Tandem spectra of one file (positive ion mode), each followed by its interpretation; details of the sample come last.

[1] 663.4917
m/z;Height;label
284.8115;3;
295.2454;3;
334.2362;3;C20H32NO3+
421.2665;14;C21H38N2NaO5+
422.2717;5;
429.3270;4;C21H46N2NaO5+
576.4555;18;C33H63NNaO5+ (C3H5NO2 lost)
577.4647;7;
645.4802;6;C36H66N2NaO6+ (H2O lost)
663.4914;100;precursor
Result: Best ion formula, uncertain: C36H68N2NaO7+. Estimated probability 0.80. tR 586 s.
Ranked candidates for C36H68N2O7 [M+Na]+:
- CC(C)CCCCCCCCCCCC(=O)OC(CCCCCCCCCCC(C)C)CC(=O)NCC(=O)NC(CO)C(=O)O 40%
- Topostin D (D640), CCCCCCCCCCCCCC(CC(=O)NCC(=O)NC(CO)C(=O)O)OC(=O)CCCCCCCCCCCC(C)C 9%
- something else 51%

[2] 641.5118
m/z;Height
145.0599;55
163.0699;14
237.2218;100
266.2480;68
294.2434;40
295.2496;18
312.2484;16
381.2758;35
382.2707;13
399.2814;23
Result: Best ion formula, uncertain: C36H69N2O7+. This scan alone may not settle the call. tR 587 s.

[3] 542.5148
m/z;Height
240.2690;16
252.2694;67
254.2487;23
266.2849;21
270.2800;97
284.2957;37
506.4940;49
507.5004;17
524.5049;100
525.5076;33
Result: Best ion formula, uncertain: C33H68NO4+. This scan alone may not settle the call. tR 588 s.

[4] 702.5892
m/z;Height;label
256.2634;12;C16H34NO+
266.2841;14;C18H36N+
284.2963;32;
302.3056;11;C18H40NO2+
504.5133;6;C34H66NO+
522.5250;100;C34H68NO2+
523.5289;31;
524.5389;5;C34H70NO2+
540.5361;19;
541.5405;6;
Result: A weak lead: HexCer 34:0;O2, C40H79NO8, [M+H]+. Estimated probability 0.64. tR 589 s.

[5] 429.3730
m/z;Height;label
149.0963;13;C10H13O+
163.1118;14;C11H15O+
165.0898;100;C10H13O2+
166.0944;13;
177.0923;23;
177.1254;13;
179.1079;10;
191.1058;28;C12H15O2+
205.1212;22;C13H17O2+
219.1401;13;
Result: Ion formula C29H49O2+; adduct and structure open. Likely class: Prenol lipids. This scan alone may not settle the call. Estimated probability 0.94. tR 591 s.
Ranked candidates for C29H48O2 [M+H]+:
- C=C(C)CCCC(C)CCCC(C)CCCC1(C)CCc2c(C)c(O)c(C)c(C)c2O1 30%
- C=C(C)C(CCC(C)CCCC(C)C)CCC1(C)CCc2c(C)c(O)c(C)c(C)c2O1 3%
- something else 67%

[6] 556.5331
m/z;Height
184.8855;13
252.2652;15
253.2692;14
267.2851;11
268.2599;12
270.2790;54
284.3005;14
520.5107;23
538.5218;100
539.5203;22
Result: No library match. No formula scored well. Losses from the precursor: H2O to 538.5218, 2 H2O to 520.5107. tR 595 s.

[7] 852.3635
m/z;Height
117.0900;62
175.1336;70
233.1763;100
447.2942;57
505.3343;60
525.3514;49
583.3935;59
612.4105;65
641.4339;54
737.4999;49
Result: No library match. No formula scored well. tR 597 s.

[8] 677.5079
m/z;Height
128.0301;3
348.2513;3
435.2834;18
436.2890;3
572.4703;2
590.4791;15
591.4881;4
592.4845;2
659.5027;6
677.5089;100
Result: C37H70N2NaO7+; most likely C37H70N2O7 as [M+Na]+. No structure assigned. tR 598 s.

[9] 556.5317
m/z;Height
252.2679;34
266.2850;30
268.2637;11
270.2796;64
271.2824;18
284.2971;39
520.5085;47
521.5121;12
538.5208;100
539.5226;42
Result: Ion formula C34H70NO4+; adduct and structure open. This scan alone may not settle the call. tR 598 s.

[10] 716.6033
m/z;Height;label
242.2471;14;C15H32NO+
294.3140;29;C20H40N+
312.3297;41;
536.5390;100;C35H70NO2+
537.5436;47;
538.5494;12;
554.5500;27;C35H72NO3+
555.5577;15;
578.5123;14;
579.5106;12;
Result: Probably HexCer 35:0;O2, C41H81NO8, as [M+H]+. Estimated probability 0.76. tR 602 s.

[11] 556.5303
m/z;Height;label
254.2491;16;
266.2846;53;
267.2865;12;
270.2786;15;C17H36NO+
284.2951;95;C18H38NO+
285.2971;20;
520.5101;43;
521.5135;16;
538.5192;100;C34H68NO3+ (H2O lost)
539.5217;34;
Result: Probably Cer 34:0;O3, C34H69NO4, as [M+H]+. Estimated probability 0.86. tR 604 s.

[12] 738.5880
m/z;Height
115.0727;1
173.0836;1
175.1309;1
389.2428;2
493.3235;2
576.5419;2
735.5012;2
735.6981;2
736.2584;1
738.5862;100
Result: Best ion formula, uncertain: C41H81NNaO8+. Another ion of the same compound would help confirm this. tR 605 s.

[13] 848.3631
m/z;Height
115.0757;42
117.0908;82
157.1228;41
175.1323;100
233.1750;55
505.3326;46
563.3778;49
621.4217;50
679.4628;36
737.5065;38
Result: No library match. No formula scored well. Small ions: 117.0908 C6H13O2+, 115.0757 C6H11O2+. tR 606 s.

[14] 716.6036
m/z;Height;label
242.2494;15;
294.3129;14;
312.3260;41;C20H42NO+
313.3292;6;
330.3381;11;
536.5400;100;C35H70NO2+
537.5438;46;
538.5492;6;
554.5483;18;C35H72NO3+
555.5482;10;C39H71O+
Result: A weak lead: HexCer 35:0;O2, C41H81NO8, [M+H]+. Estimated probability 0.58. tR 607 s.

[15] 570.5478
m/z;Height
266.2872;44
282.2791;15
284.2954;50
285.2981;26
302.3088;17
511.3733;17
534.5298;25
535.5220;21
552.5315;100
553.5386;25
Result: Ion formula C35H72NO4+; adduct and structure open. This scan alone may not settle the call. tR 612 s.

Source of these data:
Source: Mus musculus
Mass spectrometer: impact
Health: healthy
Material: caecum tissue
Extract: methanol-water (1:1)
Method: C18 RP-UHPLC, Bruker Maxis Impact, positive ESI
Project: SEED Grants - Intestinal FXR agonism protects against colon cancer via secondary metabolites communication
Keywords: SEED Grants, Mouse, GNPS, Metabolomics
Accession: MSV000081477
